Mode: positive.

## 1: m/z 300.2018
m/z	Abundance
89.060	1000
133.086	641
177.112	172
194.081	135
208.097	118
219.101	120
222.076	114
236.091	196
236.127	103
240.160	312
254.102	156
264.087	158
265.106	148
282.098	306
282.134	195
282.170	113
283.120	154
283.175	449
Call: Tentatively Hexaethylene glycol, OCCOCCOCCOCCOCCOCCO (C12H26O7, [M+NH4]+). Retention 181 s.

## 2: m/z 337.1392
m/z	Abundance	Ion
164.070	54	C9H10NO2+
185.096	48	C13H13O+
227.107	46	C15H15O2+
243.113	191	C14H15N2O2+ loss of C2H6O4
273.118	90
274.107	56	C15H16NO4+ loss of CH5NO2
275.138	56
277.117	74
291.132	121
293.150	47	C15H21N2O4+ loss of CO2
301.116	117
305.113	120	C15H17N2O5+ loss of CH4O
305.150	67
319.089	53
319.128	399	C16H19N2O5+ loss of H2O
319.165	114
320.113	68	C16H18NO6+ loss of NH3
337.139	1000	precursor
Call: C16H21N2O6+; most likely C16H20N2O6 as [M+H]+. No structure assigned. This scan alone may not settle the call. Retention 193 s.

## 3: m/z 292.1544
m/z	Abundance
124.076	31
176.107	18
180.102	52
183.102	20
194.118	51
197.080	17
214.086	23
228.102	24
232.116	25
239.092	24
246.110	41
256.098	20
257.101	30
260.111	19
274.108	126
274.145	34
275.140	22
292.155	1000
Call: C16H22NO4+; most likely C16H21NO4 as [M+H]+. No structure assigned. Retention 191 s.

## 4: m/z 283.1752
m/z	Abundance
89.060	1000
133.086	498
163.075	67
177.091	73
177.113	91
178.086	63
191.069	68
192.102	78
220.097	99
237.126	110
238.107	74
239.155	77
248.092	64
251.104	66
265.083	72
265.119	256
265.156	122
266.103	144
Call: By mass alone: 133.086 C6H13O3+, 89.060 C4H9O2+. Often a marker: 133.086 (polyethylene glycol unit), 89.060 (polyethylene glycol unit); isomers are possible. Ranked ion formulas (unconfirmed): C12H27O7+ (28% of fragment height). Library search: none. Retention 180 s.

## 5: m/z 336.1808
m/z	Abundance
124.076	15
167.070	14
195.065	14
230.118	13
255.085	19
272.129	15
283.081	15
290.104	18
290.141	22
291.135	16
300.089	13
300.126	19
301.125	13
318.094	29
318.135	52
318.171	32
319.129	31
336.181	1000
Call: Tentative composition C18H26NO5+. Retention 188 s.

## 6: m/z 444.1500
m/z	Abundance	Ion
130.159	214
255.102	220	C16H15O3+
285.112	236	C17H17O4+
299.091	240	C17H15O5+
317.103	319	C17H17O6+
327.123	266
335.113	218	C17H19O7+
345.097	570	C18H17O7+ loss of CH9NO4
345.134	232
363.107	645	C18H19O8+ loss of CH7NO3
373.091	226	C19H17O8+ loss of H9NO3
373.133	286
381.117	328	C18H21O9+ loss of CH5NO2
391.097	659
391.140	323
409.109	1000
409.154	249
427.119	536
Call: Ion formula C19H26NO11+; adduct and structure open. Retention 184 s.

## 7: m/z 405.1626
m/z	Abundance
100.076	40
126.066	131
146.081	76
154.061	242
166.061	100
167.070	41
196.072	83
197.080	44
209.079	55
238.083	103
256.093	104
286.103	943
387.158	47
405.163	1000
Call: By mass alone: 154.061 C6H8N3O2+, 146.081 C6H12NO3+, 126.066 C5H8N3O+. Ranked ion formulas (unconfirmed): C16H29N4O4S2+ (93% of fragment height); C15H25N4O9+ (93% of fragment height). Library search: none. Retention 184 s.

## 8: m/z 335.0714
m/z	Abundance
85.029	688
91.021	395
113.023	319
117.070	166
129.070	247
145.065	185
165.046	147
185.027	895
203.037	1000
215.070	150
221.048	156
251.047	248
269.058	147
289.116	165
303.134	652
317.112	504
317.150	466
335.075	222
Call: Reads as calcium adduct ion (CaC11H21NO6S+). Retention 179 s.

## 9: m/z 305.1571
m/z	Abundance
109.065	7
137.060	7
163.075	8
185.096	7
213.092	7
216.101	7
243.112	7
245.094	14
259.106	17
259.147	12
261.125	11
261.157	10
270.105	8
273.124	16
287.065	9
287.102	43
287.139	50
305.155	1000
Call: By mass alone: 109.065 C7H9O+. No formula scored well. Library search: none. Retention 180 s.

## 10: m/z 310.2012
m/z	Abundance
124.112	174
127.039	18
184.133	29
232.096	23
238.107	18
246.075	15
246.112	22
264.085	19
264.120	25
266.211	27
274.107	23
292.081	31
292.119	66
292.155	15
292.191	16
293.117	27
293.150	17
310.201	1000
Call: Neutral losses: CO2 to 266.211. By mass alone: 127.039 C6H7O3+, 124.112 C8H14N+. No formula scored well. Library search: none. Retention 179 s.

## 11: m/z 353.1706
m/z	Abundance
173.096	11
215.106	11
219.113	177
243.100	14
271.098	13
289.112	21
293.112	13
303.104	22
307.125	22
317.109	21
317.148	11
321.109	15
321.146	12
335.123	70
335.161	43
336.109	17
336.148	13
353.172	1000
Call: No formula scored well. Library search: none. Retention 190 s.

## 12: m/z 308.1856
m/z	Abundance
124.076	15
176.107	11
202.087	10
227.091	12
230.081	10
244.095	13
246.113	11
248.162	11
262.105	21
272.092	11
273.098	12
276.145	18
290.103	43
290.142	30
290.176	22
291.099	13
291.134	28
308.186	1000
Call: Tentative composition C17H26NO4+. This scan alone may not settle the call. Retention 179 s.

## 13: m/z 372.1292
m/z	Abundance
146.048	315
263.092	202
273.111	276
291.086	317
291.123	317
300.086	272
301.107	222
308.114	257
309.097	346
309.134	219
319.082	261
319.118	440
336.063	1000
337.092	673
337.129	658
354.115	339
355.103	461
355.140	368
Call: Tentative composition C16H22NO9+. Retention 183 s.

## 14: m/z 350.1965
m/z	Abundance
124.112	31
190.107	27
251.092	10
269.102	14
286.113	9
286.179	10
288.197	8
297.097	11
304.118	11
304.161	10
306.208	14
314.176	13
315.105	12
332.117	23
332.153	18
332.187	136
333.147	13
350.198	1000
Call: Tentative composition C19H28NO5+. Retention 184 s.

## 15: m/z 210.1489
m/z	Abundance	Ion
95.049	36	C6H7O+
98.097	22	C6H12N+
105.070	33	C8H9+
136.076	22	C8H10NO+ loss of C4H10O
147.117	22	C11H15+ loss of CH5NO2
150.055	36
150.091	32	C9H12NO+ loss of C3H8O
150.127	17	C10H16N+ loss of C2H4O2
164.070	25
164.107	32	C10H14NO+ loss of C2H6O
164.143	30	C11H18N+ loss of CH2O2
178.050	25
178.086	91
178.123	23	C11H16NO+ loss of CH4O
192.065	36
192.102	98
192.138	84	C12H18NO+ loss of H2O
210.149	1000	precursor
Call: Ion formula C12H20NO2+; adduct and structure open. Retention 194 s.

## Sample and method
Source given for the study: environmental samples
Instrument: Q Exactive
Material: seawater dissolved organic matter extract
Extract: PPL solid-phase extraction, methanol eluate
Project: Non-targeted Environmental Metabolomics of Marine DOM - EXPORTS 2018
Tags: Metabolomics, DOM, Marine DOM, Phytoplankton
